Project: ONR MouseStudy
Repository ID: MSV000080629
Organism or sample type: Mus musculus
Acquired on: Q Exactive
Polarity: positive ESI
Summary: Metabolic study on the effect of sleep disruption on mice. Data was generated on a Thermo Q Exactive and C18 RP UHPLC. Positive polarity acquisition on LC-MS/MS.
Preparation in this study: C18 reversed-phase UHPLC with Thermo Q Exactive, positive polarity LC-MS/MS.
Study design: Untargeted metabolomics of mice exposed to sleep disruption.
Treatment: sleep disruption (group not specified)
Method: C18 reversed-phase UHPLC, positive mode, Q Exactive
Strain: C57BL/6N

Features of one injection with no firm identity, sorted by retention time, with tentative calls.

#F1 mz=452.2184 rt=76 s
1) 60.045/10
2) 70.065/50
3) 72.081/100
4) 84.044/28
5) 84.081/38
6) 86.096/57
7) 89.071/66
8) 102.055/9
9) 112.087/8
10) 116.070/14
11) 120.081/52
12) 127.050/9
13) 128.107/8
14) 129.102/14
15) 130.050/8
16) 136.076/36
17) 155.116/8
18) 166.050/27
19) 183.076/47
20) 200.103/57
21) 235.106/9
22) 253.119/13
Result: Fragments with one fitting formula: 89.071 C3H9N2O+, 86.096 C5H12N+, 72.081 C4H10N+. Formula candidates: C25H30N3O5+ 0.23.

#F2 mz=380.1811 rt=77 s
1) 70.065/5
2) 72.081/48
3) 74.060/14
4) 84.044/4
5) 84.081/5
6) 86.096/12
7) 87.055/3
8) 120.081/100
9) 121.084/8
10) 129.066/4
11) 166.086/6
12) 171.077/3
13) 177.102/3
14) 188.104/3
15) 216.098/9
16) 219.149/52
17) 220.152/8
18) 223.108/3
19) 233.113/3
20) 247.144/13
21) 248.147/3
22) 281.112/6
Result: Peaks explained: 247.144 C14H19N2O2+, 219.149 C13H19N2O+, 120.081 C8H10N+, 86.096 C5H12N+, 74.060 C3H8NO+, 72.081 C4H10N+. [M+H]+ of C18H25N3O6; probably Val-Phe-Asp, CC(C)C(N)C(=O)NC(Cc1ccccc1)C(=O)NC(CC(=O)O)C(=O)O or a near isomer.
Chance of each structure for C18H25N3O6 [M+H]+: Val-Phe-Asp, CC(C)C(N)C(=O)NC(Cc1ccccc1)C(=O)NC(CC(=O)O)C(=O)O 70%; other 30%

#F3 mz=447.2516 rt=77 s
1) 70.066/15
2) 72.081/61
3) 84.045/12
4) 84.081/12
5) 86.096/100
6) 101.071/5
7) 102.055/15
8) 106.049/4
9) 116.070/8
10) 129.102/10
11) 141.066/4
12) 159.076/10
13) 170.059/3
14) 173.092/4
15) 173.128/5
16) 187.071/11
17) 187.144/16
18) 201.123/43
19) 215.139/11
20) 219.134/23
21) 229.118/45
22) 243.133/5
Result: Fragments with one fitting formula: 86.096 C5H12N+, 72.081 C4H10N+, 70.066 C4H8N+. Formula candidates: C21H39N2O6S+ 0.26.

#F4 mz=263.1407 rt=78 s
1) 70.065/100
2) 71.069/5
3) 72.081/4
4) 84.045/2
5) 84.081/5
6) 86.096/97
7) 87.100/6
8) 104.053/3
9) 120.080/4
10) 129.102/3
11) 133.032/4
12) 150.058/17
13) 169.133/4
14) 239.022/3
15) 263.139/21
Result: Peaks explained: 150.058 C5H12NO2S+, 86.096 C5H12N+, 70.065 C4H8N+. Ion C11H23N2O3S+, likely [M+H]+ of C11H22N2O3S; structure open. Class: Carboxylic acids and derivatives.
Chance of each structure for C11H22N2O3S [M+H]+: Leu-met, CSCCC(NC(=O)C(N)CC(C)C)C(=O)O 17%; H-Ile-Met-OH, CCC(C)C(N)C(=O)NC(CCSC)C(=O)O 7%; other 76%

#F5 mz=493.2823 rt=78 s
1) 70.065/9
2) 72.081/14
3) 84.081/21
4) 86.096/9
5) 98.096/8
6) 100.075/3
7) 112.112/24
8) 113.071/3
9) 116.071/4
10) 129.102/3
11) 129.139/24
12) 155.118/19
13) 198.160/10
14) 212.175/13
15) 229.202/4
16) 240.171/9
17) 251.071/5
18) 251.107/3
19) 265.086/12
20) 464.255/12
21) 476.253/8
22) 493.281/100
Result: Fragments: 212.175 C11H22N3O+, 155.118 C8H15N2O+, 129.139 C7H17N2+, 112.112 C7H14N+, 84.081 C5H10N+, 72.081 C4H10N+. Tentatively O=C1C2c3cc(ccc3OC2c2ccc(O)cc2)C2CC(O)=NCCCN1CCCCNCCCN2 or a related isomer (C28H36N4O4, [M+H]+).
Chance of each structure for C28H36N4O4 [M+H]+: O=C1C2c3cc(ccc3OC2c2ccc(O)cc2)C2CC(O)=NCCCN1CCCCNCCCN2 36%; O=C1CC2NCCCNCCCCN(CCCN1)C(=O)C1c3c(cccc32)OC1c1ccc(O)cc1 12%; O=C1CC2NCCCNCCCCN(CCCN1)C(=O)C=Cc1ccc(O)c(c1)Oc1ccc2cc1 9%; O=C1CC2NCCCCNCCCN(CCCN1)C(=O)C1c3cc2ccc3OC1c1ccc(O)cc1 6%; other 37%

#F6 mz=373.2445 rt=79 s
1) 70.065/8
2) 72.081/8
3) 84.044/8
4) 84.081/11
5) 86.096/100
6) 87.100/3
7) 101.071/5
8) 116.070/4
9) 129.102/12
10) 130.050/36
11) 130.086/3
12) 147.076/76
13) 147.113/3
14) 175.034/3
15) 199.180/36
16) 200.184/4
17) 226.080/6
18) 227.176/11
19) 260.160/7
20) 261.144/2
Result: Fragment formulas: 199.180 C11H23N2O+, 147.076 C5H11N2O3+, 130.050 C5H8NO3+, 86.096 C5H12N+. Tentatively Ile-Ile-Gln, CCC(C)C(N)C(=O)NC(C(=O)NC(CCC(N)=O)C(=O)O)C(C)CC or a related isomer (C17H32N4O5, [M+H]+). Class: Polypeptides.
Chance of each structure for C17H32N4O5 [M+H]+: Ile-Ile-Gln, CCC(C)C(N)C(=O)NC(C(=O)NC(CCC(N)=O)C(=O)O)C(C)CC 12%; Ile-Leu-Gln, CCC(C)C(N)C(=O)NC(CC(C)C)C(=O)NC(CCC(N)=O)C(=O)O 4%; Leu-Leu-Gln, CC(C)CC(N)C(=O)NC(CC(C)C)C(=O)NC(CCC(N)=O)C(=O)O 3%; other 81%

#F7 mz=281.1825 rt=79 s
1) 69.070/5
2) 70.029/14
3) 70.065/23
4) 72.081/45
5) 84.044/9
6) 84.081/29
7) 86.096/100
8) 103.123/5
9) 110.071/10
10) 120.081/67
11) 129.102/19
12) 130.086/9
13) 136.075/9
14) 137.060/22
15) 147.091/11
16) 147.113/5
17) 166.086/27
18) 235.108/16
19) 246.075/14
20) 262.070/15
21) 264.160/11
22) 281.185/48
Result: Fragments with one fitting formula: 86.096 C5H12N+, 84.081 C5H10N+, 72.081 C4H10N+. Formula candidates: C10H25N4O5+ 0.54. Top candidate: [M+H]+ of C10H24N4O5.

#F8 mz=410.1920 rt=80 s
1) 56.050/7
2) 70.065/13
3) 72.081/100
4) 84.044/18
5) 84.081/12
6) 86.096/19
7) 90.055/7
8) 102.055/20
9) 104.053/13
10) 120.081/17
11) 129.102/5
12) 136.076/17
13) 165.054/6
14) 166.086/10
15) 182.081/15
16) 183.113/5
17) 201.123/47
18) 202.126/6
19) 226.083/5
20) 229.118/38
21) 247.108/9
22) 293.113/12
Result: Main product ions: 229.118 C10H17N2O4+, 201.123 C9H17N2O3+, 72.081 C4H10N+. Tentatively Glu-Val-Tyr, CC(C)C(NC(=O)C(N)CCC(=O)O)C(=O)NC(Cc1ccc(O)cc1)C(=O)O or a related isomer (C19H27N3O7, [M+H]+).
Chance of each structure for C19H27N3O7 [M+H]+: Val-Glu-Tyr, CC(C)C(N)C(=O)NC(CCC(=O)O)C(=O)NC(Cc1ccc(O)cc1)C(=O)O 15%; Glu-Val-Tyr, CC(C)C(NC(=O)C(N)CCC(=O)O)C(=O)NC(Cc1ccc(O)cc1)C(=O)O 9%; other 76%

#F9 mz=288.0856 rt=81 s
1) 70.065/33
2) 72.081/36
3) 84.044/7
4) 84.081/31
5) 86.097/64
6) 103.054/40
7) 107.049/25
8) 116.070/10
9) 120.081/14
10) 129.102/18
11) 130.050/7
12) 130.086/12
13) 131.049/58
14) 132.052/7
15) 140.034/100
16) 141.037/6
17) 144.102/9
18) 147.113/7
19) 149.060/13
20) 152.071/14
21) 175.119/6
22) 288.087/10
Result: Ion C15H14NO5+, likely [M+H]+ of C15H13NO5; structure open.
Chance of each structure for C15H13NO5 [M+H]+: O=C(OC(Cc1ccccc1)C(=O)O)c1cccnc1O (in silico) 17%; other 83%

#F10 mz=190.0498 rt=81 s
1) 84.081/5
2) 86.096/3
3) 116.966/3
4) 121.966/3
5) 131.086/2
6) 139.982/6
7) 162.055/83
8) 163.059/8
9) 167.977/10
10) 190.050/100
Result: Mass differences fit CO to 162.055. Tentatively Kynurenic acid, O=C(O)c1cc(=O)c2ccccc2[nH]1 (C10H7NO3, [M+H]+). Class: Quinolines and derivatives.
Chance of each structure for C10H7NO3 [M+H]+: Kynurenic acid, O=C(O)c1cc(=O)c2ccccc2[nH]1 61%; other 39%

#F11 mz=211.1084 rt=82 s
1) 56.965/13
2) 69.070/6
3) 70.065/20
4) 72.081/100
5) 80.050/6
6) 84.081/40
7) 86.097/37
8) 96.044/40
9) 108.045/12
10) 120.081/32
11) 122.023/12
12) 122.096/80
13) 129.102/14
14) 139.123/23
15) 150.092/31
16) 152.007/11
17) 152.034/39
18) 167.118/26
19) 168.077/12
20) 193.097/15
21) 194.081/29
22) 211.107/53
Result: Mass differences fit CO2 to 167.118, C3H9N to 152.034. Main product ions: 122.096 C8H12N+, 72.081 C4H10N+. Ion C10H15N2O3+, likely [M+H]+ of C10H14N2O3; structure open.
Chance of each structure for C10H14N2O3 [M+H]+: NCCCCn1c(C=O)ccc1C(=O)O (in silico) 12%; other 88%

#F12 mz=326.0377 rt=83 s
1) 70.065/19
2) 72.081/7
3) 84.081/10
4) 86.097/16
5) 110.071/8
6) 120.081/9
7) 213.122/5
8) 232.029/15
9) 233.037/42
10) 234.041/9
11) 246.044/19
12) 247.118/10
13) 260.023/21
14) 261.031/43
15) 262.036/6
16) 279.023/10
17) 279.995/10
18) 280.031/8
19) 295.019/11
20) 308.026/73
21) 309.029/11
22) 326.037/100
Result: Mass differences fit H2O to 308.026, C2H6O to 279.995. Fragments: 308.026 C11H10N5O2S2+, 279.995 C9H6N5O2S2+, 260.023 C10H6N5O2S+, 246.044 C10H8N5OS+, 232.029 C9H6N5OS+, 70.065 C4H8N+. [M+H]+ of C11H11N5O3S2, probably Urothion, CSc1c(C(O)CO)sc2nc3nc(N)[nH]c(=O)c3nc12.
Chance of each structure for C11H11N5O3S2 [M+H]+: Urothion, CSc1c(C(O)CO)sc2nc3nc(N)[nH]c(=O)c3nc12 77%; other 23%

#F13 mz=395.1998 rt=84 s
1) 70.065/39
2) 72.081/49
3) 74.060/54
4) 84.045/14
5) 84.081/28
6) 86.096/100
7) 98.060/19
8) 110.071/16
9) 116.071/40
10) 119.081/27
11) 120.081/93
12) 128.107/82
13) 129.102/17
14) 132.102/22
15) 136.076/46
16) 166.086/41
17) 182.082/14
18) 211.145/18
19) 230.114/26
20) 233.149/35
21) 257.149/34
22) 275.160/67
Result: Tentative composition C19H28N3O6+. The selected precursor is its M+1 isotope peak.

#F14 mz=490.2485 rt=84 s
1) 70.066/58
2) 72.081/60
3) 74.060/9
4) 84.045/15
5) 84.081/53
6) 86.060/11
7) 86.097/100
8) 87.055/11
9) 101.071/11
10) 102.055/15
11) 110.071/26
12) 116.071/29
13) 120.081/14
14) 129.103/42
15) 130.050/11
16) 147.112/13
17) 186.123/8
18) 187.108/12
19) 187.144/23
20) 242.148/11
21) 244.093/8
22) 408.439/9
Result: Tentative composition C20H36N5O9+.

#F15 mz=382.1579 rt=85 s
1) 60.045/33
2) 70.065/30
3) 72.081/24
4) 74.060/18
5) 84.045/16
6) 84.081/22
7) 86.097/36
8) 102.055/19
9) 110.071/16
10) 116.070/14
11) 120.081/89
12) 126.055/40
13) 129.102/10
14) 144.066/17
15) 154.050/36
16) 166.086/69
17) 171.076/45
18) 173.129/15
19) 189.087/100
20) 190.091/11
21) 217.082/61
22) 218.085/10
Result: Peaks explained: 189.087 C7H13N2O4+, 120.081 C8H10N+. Tentatively Asp-Thr-Phe, CC(O)C(NC(=O)C(N)CC(=O)O)C(=O)NC(Cc1ccccc1)C(=O)O or a related isomer (C17H23N3O7, [M+H]+). Class: Polypeptides.
Chance of each structure for C17H23N3O7 [M+H]+: Thr-Asp-Phe, CC(O)C(N)C(=O)NC(CC(=O)O)C(=O)NC(Cc1ccccc1)C(=O)O 13%; Asp-Thr-Phe, CC(O)C(NC(=O)C(N)CC(=O)O)C(=O)NC(Cc1ccccc1)C(=O)O 5%; other 82%

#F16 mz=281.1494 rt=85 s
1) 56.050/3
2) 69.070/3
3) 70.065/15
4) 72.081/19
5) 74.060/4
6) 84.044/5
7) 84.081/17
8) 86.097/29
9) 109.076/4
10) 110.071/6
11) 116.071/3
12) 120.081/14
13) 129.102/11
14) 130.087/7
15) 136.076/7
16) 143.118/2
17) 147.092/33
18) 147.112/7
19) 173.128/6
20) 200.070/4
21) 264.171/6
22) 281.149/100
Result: Tentative composition C14H21N2O4+.

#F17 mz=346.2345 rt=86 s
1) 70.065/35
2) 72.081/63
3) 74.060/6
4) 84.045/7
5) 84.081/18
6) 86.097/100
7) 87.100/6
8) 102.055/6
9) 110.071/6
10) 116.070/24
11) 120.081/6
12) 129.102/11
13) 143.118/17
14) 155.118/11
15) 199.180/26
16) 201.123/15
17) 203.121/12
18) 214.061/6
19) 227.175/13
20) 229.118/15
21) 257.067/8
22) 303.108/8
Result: Fragments: 86.097 C5H12N+, 72.081 C4H10N+. Tentatively Leu-Thr-Ile, CCC(C)C(NC(=O)C(NC(=O)C(N)CC(C)C)C(C)O)C(=O)O or a related isomer (C16H31N3O5, [M+H]+). Class: Polypeptides.

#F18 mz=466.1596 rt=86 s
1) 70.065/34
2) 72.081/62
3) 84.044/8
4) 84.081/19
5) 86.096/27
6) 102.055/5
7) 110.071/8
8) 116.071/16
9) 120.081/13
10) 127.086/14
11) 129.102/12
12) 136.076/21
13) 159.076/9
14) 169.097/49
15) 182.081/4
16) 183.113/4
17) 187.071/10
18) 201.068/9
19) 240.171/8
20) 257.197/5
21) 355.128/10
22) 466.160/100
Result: Formula candidates: C24H24N3O7+ 0.53. Top candidate: [M+H]+ of C24H23N3O7. If C24H24N3O7+: assigned ions: 169.097 C8H13N2O2+, 86.096 C5H12N+, 72.081 C4H10N+, 70.065 C4H8N+.

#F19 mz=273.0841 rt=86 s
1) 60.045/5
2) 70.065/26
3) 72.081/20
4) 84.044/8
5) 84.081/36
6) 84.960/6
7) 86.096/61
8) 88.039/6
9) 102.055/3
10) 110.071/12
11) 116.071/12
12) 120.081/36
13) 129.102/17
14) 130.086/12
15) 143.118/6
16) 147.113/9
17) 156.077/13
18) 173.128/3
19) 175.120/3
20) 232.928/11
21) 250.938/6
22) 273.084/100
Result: Fragments with one fitting formula: 120.081 C8H10N+, 86.096 C5H12N+, 84.081 C5H10N+.

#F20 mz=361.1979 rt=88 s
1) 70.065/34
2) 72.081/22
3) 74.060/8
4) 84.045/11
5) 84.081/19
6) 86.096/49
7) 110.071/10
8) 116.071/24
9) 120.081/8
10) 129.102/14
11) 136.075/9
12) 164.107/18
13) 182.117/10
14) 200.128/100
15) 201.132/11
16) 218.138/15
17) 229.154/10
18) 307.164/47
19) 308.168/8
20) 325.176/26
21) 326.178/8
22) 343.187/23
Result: Mass differences fit H2O to 343.187, 2 H2O to 325.176. Ion C16H29N2O7+, likely [M+H]+ of C16H28N2O7; structure open. Class: Carboxylic acids and derivatives.

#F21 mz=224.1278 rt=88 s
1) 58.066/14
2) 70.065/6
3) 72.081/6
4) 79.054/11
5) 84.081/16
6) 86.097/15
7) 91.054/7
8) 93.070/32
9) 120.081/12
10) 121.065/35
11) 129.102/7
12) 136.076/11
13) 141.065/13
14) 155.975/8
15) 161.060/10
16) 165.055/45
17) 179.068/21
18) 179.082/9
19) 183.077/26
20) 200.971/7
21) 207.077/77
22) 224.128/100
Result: Mass differences fit C3H9N to 165.055. Fragments: 165.055 C9H9O3+, 121.065 C8H9O+, 93.070 C7H9+, 86.097 C5H12N+, 84.081 C5H10N+, 58.066 C3H8N+. Tentative composition C12H18NO3+.

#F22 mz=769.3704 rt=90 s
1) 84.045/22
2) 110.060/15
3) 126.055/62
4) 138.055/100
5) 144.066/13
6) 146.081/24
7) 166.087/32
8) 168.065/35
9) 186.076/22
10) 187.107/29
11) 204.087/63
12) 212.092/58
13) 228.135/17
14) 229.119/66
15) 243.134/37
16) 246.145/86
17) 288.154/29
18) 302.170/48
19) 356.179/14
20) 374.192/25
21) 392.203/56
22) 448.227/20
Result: Fragments with one fitting formula: 146.081 C6H12NO3+, 144.066 C6H10NO3+, 84.045 C4H6NO+.
